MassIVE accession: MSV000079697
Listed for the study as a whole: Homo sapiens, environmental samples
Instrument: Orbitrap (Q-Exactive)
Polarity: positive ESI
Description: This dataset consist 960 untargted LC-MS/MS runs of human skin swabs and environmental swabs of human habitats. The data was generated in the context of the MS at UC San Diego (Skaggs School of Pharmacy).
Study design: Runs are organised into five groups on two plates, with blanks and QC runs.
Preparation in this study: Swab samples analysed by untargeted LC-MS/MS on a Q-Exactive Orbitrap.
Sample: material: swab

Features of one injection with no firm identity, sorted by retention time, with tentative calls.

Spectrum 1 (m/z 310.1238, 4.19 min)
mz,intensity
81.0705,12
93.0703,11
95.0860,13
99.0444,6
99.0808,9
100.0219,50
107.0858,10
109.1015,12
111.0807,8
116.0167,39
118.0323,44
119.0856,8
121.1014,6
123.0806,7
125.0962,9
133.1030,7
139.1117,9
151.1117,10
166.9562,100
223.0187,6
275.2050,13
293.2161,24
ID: By mass alone: 151.1117 C10H15O+, 125.0962 C8H13O+, 123.0806 C8H11O+, 121.1014 C9H13+, 119.0856 C9H11+, 111.0807 C7H11O+, 109.1015 C8H13+, 107.0858 C8H11+, 99.0808 C6H11O+, 99.0444 C5H7O2+, 95.0860 C7H11+, 93.0703 C7H9+, 81.0705 C6H9+. No formula scored well. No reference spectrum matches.

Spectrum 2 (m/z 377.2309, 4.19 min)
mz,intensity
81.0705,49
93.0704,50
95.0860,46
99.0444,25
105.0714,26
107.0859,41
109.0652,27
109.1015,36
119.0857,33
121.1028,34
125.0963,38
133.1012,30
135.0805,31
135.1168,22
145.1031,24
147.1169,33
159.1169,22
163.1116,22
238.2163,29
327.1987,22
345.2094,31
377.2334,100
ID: Tentative composition C22H33O5+. This scan alone may not settle the call. (p = 0.84).
Peak assignments: 377.2334 C22H33O5+ precursor | 163.1116 C11H15O+ | 159.1169 C12H15+ | 147.1169 C11H15+ | 135.1168 C10H15+ | 135.0805 C9H11O+ | 125.0963 C8H13O+ | 119.0857 C9H11+ | 109.1015 C8H13+ | 109.0652 C7H9O+ | 107.0859 C8H11+ | 99.0444 C5H7O2+ | 95.0860 C7H11+ | 93.0704 C7H9+ | 81.0705 C6H9+

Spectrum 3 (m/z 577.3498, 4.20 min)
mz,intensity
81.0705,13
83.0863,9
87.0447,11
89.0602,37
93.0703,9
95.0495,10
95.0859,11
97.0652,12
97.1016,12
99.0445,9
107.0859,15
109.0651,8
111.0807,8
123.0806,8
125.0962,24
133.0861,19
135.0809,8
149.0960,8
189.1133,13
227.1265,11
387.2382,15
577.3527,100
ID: By mass alone: 135.0809 C9H11O+, 125.0962 C8H13O+, 123.0806 C8H11O+, 111.0807 C7H11O+, 109.0651 C7H9O+, 107.0859 C8H11+, 99.0445 C5H7O2+, 97.1016 C7H13+, 97.0652 C6H9O+, 95.0859 C7H11+, 95.0495 C6H7O+, 93.0703 C7H9+, 89.0602 C4H9O2+, 87.0447 C4H7O2+, 83.0863 C6H11+, 81.0705 C6H9+. Often a marker: 89.0602 (polyethylene glycol unit); isomers are possible. Ranked ion formulas (unconfirmed): C29H54O9P+, score 0.40. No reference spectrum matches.

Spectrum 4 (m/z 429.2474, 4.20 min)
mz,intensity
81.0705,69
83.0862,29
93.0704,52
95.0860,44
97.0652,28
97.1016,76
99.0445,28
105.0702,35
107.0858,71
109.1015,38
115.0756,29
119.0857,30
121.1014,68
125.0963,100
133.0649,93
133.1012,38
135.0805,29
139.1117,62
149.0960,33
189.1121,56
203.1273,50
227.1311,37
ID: Composition C22H37O8+; not identified further. This scan alone may not settle the call. (p = 0.92).
Peak assignments: 203.1273 C10H19O4+ | 189.1121 C9H17O4+ | 149.0960 C10H13O+ | 139.1117 C9H15O+ | 135.0805 C9H11O+ | 133.0649 C9H9O+ | 125.0963 C8H13O+ | 121.1014 C9H13+ | 119.0857 C9H11+ | 115.0756 C6H11O2+ | 109.1015 C8H13+ | 107.0858 C8H11+ | 105.0702 C8H9+ | 99.0445 C5H7O2+ | 97.1016 C7H13+ | 97.0652 C6H9O+ | 95.0860 C7H11+ | 93.0704 C7H9+ | 83.0862 C6H11+ | 81.0705 C6H9+

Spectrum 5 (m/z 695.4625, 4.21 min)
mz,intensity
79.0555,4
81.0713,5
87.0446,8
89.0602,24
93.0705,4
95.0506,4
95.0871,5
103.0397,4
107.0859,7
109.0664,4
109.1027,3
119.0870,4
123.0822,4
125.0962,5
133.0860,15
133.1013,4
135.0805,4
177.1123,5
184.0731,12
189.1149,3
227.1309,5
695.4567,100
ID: By mass alone: 135.0805 C9H11O+, 125.0962 C8H13O+, 107.0859 C8H11+, 103.0397 C4H7O3+, 93.0705 C7H9+, 89.0602 C4H9O2+, 87.0446 C4H7O2+. Often a marker: 89.0602 (polyethylene glycol unit); isomers are possible. No formula scored well. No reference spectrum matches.

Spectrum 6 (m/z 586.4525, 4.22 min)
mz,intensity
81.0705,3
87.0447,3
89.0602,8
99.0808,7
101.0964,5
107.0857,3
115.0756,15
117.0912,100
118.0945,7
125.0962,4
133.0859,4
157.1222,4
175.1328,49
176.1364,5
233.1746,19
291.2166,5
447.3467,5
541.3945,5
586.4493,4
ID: Likely formula C29H60O10 ([M+NH4]+, ion C29H64NO10+). Class: Organooxygen compounds. This scan alone may not settle the call. (p = 0.81).
Possible structures for C29H60O10 [M+NH4]+ (probability): CCOCC(C)OCC(C)OCC(C)OCC(C)OCC(C)OCC(C)OCC(C)OCC(C)OCC(C)O 0.28 | CCOC(C)COC(C)COC(C)COC(C)COC(C)COC(C)COC(C)COC(C)COC(C)CO 0.22 | other 0.50
Peak assignments: 586.4493 C29H64NO10+ precursor | 541.3945 C27H57O10+ | 291.2166 C15H31O5+ | 233.1746 C12H25O4+ | 175.1328 C9H19O3+ | 117.0912 C6H13O2+ | 115.0756 C6H11O2+ | 101.0964 C6H13O+ | 99.0808 C6H11O+ | 89.0602 C4H9O2+

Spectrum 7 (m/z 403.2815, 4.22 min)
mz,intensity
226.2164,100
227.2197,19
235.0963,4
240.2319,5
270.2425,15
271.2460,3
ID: Tentative composition C20H39N2O6+. Class: Carboxylic acids and derivatives. (p = 0.67).
Possible structures for C20H38N2O6 [M+H]+ (probability): CCCCCCCCCCCC(=O)N(CCO)CCN(CC(=O)O)CC(=O)O 0.28 | CCCCCCCCCCCC(=O)NCCN(CCOCC(=O)O)CC(=O)O 0.10 | other 0.62
Peak assignments: 270.2425 C16H32NO2+ | 240.2319 C15H30NO+ | 226.2164 C14H28NO+

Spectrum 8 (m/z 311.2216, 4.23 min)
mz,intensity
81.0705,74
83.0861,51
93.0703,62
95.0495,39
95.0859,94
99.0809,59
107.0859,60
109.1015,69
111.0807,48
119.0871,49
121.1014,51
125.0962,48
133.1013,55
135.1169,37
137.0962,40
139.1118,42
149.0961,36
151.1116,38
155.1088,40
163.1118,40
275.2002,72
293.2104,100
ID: Composition C18H31O4+; not identified further. (p = 1.00).
Peak assignments: 275.2002 C18H27O2+ | 163.1118 C11H15O+ | 151.1116 C10H15O+ | 149.0961 C10H13O+ | 139.1118 C9H15O+ | 137.0962 C9H13O+ | 135.1169 C10H15+ | 125.0962 C8H13O+ | 121.1014 C9H13+ | 111.0807 C7H11O+ | 109.1015 C8H13+ | 107.0859 C8H11+ | 99.0809 C6H11O+ | 95.0859 C7H11+ | 95.0495 C6H7O+ | 93.0703 C7H9+ | 83.0861 C6H11+ | 81.0705 C6H9+

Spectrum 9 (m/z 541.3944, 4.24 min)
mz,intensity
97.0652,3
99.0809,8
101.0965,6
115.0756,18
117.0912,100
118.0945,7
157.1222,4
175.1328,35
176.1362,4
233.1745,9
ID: Tentatively PPG (9), CC(O)COC(C)COC(C)COC(C)COC(C)COC(C)COC(C)COC(C)COC(C)CO (C27H56O10, [M+H]+). Class: Organooxygen compounds. (p = 0.67).
Possible structures for C27H56O10 [M+H]+ (probability): PPG (9), CC(O)COC(C)COC(C)COC(C)COC(C)COC(C)COC(C)COC(C)COC(C)CO 0.67 | other 0.33
Peak assignments: 233.1745 C12H25O4+ | 175.1328 C9H19O3+ | 117.0912 C6H13O2+ | 115.0756 C6H11O2+ | 101.0965 C6H13O+ | 99.0809 C6H11O+

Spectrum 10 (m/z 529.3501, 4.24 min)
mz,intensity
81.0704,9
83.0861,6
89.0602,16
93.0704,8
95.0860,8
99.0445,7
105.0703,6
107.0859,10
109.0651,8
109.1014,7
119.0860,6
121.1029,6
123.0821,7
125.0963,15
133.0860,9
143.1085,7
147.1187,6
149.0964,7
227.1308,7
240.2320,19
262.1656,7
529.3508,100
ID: By mass alone: 149.0964 C10H13O+, 125.0963 C8H13O+, 119.0860 C9H11+, 109.1014 C8H13+, 109.0651 C7H9O+, 107.0859 C8H11+, 105.0703 C8H9+, 99.0445 C5H7O2+, 95.0860 C7H11+, 93.0704 C7H9+, 89.0602 C4H9O2+, 83.0861 C6H11+, 81.0704 C6H9+. Often a marker: 89.0602 (polyethylene glycol unit); isomers are possible. No formula scored well. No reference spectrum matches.

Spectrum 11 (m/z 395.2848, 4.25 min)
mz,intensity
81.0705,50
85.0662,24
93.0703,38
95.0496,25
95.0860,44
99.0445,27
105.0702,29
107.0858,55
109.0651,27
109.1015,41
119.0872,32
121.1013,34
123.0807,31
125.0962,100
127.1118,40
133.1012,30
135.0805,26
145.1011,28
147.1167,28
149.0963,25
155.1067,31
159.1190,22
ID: By mass alone: 155.1067 C9H15O2+, 149.0963 C10H13O+, 147.1167 C11H15+, 145.1011 C11H13+, 135.0805 C9H11O+, 127.1118 C8H15O+, 125.0962 C8H13O+, 123.0807 C8H11O+, 121.1013 C9H13+, 109.1015 C8H13+, 109.0651 C7H9O+, 107.0858 C8H11+, 105.0702 C8H9+, 99.0445 C5H7O2+, 95.0860 C7H11+, 95.0496 C6H7O+, 93.0703 C7H9+, 81.0705 C6H9+. No formula scored well. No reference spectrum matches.

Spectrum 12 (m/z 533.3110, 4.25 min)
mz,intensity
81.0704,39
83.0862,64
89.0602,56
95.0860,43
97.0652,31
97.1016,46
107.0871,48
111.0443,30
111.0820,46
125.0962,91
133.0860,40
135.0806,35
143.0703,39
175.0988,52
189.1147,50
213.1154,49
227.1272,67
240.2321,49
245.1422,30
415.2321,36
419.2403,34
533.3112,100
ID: By mass alone: 143.0703 C7H11O3+, 135.0806 C9H11O+, 125.0962 C8H13O+, 111.0443 C6H7O2+, 97.1016 C7H13+, 97.0652 C6H9O+, 95.0860 C7H11+, 89.0602 C4H9O2+, 83.0862 C6H11+, 81.0704 C6H9+. Often a marker: 89.0602 (polyethylene glycol unit); isomers are possible. No formula scored well. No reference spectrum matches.

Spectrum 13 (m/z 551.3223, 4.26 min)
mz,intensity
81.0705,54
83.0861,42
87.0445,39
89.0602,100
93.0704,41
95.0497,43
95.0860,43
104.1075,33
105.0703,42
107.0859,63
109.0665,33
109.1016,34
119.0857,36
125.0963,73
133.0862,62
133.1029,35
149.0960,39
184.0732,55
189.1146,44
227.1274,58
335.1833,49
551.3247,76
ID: By mass alone: 125.0963 C8H13O+, 119.0857 C9H11+, 109.1016 C8H13+, 107.0859 C8H11+, 105.0703 C8H9+, 104.1075 C5H14NO+, 95.0860 C7H11+, 95.0497 C6H7O+, 93.0704 C7H9+, 89.0602 C4H9O2+, 87.0445 C4H7O2+, 83.0861 C6H11+, 81.0705 C6H9+. Often a marker: 104.1075 (choline), 89.0602 (polyethylene glycol unit); isomers are possible. No formula scored well. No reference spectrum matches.

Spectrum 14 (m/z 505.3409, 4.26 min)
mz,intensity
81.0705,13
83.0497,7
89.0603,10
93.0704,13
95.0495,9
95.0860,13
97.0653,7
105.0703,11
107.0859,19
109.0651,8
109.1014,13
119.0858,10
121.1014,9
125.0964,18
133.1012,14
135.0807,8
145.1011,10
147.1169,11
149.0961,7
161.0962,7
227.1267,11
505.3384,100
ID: By mass alone: 149.0961 C10H13O+, 147.1169 C11H15+, 145.1011 C11H13+, 135.0807 C9H11O+, 125.0964 C8H13O+, 121.1014 C9H13+, 119.0858 C9H11+, 109.1014 C8H13+, 109.0651 C7H9O+, 107.0859 C8H11+, 105.0703 C8H9+, 97.0653 C6H9O+, 95.0860 C7H11+, 95.0495 C6H7O+, 93.0704 C7H9+, 89.0603 C4H9O2+, 83.0497 C5H7O+, 81.0705 C6H9+. Often a marker: 89.0603 (polyethylene glycol unit); isomers are possible. No formula scored well. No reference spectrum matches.

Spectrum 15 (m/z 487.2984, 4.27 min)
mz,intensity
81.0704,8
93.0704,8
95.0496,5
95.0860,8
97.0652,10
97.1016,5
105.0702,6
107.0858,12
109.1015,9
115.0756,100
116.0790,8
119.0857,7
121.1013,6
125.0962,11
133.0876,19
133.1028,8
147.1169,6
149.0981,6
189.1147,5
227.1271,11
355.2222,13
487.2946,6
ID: By mass alone: 147.1169 C11H15+, 125.0962 C8H13O+, 121.1013 C9H13+, 119.0857 C9H11+, 115.0756 C6H11O2+, 109.1015 C8H13+, 107.0858 C8H11+, 105.0702 C8H9+, 97.1016 C7H13+, 97.0652 C6H9O+, 95.0860 C7H11+, 95.0496 C6H7O+, 93.0704 C7H9+, 81.0704 C6H9+. No formula scored well. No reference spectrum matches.

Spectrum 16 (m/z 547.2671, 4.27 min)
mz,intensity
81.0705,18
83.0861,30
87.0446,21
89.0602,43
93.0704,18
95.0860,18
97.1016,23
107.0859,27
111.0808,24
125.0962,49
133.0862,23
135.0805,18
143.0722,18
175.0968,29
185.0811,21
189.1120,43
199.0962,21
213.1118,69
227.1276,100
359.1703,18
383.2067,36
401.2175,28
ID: By mass alone: 135.0805 C9H11O+, 125.0962 C8H13O+, 111.0808 C7H11O+, 107.0859 C8H11+, 97.1016 C7H13+, 95.0860 C7H11+, 93.0704 C7H9+, 89.0602 C4H9O2+, 87.0446 C4H7O2+, 83.0861 C6H11+, 81.0705 C6H9+. Often a marker: 89.0602 (polyethylene glycol unit); isomers are possible. No formula scored well. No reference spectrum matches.

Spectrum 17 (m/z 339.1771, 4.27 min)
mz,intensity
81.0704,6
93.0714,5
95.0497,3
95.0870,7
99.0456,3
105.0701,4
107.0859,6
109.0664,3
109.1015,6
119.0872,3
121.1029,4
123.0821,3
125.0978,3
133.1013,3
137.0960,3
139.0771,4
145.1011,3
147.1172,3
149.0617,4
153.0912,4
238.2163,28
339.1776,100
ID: Tentative composition C16H28NaO6+. This ion alone may not settle the call.

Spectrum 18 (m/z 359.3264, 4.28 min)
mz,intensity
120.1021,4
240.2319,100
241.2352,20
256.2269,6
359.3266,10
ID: Likely CCCCCCCCCCCC(=O)NCCC[N+](C)(C)CC(O)CO or a close isomer (C20H43N2O3, [M]+). Class: Fatty Acyls. (p = 0.74).
Possible structures for C20H43N2O3 [M]+ (probability): CCCCCCCCCCCC(=O)NCCC[N+](C)(C)CC(O)CO 0.74 | other 0.26
Peak assignments: 359.3266 C20H43N2O3+ precursor | 256.2269 C15H30NO2+ | 240.2319 C15H30NO+

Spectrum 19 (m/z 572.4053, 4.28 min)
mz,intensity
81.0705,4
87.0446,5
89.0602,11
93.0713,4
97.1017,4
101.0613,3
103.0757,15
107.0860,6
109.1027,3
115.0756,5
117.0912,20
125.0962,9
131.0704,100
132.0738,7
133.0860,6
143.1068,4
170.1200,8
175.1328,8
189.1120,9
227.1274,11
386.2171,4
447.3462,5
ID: By mass alone: 131.0704 C6H11O3+, 125.0962 C8H13O+, 117.0912 C6H13O2+, 107.0860 C8H11+, 103.0757 C5H11O2+, 89.0602 C4H9O2+. Ranked ion formulas (unconfirmed): C33H54N3O5+, score 0.37. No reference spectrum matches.

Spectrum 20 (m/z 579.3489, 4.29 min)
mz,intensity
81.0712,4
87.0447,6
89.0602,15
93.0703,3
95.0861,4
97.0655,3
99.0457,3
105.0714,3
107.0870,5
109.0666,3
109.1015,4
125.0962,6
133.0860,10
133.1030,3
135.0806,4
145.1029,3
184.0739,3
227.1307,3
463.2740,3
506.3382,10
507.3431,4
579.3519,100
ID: Tentative composition C30H52NaO9+. This ion alone may not settle the call.

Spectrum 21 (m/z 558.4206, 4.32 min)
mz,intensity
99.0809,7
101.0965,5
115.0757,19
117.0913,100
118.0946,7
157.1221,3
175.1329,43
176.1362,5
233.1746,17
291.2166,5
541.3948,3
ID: Tentatively PPG (9), CC(O)COC(C)COC(C)COC(C)COC(C)COC(C)COC(C)COC(C)COC(C)CO (C27H56O10, [M+NH4]+). Class: Organooxygen compounds. (p = 0.67).
Possible structures for C27H56O10 [M+NH4]+ (probability): PPG (9), CC(O)COC(C)COC(C)COC(C)COC(C)COC(C)COC(C)COC(C)COC(C)CO 0.67 | other 0.33
Peak assignments: 291.2166 C15H31O5+ | 233.1746 C12H25O4+ | 175.1329 C9H19O3+ | 117.0913 C6H13O2+ | 115.0757 C6H11O2+ | 101.0965 C6H13O+ | 99.0809 C6H11O+

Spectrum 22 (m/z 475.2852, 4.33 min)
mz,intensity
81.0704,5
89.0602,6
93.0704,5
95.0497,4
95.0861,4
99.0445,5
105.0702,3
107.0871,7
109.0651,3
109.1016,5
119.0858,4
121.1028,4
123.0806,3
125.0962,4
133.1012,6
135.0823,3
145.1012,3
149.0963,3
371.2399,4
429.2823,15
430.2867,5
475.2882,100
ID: By mass alone: 149.0963 C10H13O+, 145.1012 C11H13+, 125.0962 C8H13O+, 123.0806 C8H11O+, 119.0858 C9H11+, 109.1016 C8H13+, 109.0651 C7H9O+, 105.0702 C8H9+, 99.0445 C5H7O2+, 95.0861 C7H11+, 95.0497 C6H7O+, 93.0704 C7H9+, 89.0602 C4H9O2+, 81.0704 C6H9+. Often a marker: 89.0602 (polyethylene glycol unit); isomers are possible. No formula scored well. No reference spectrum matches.
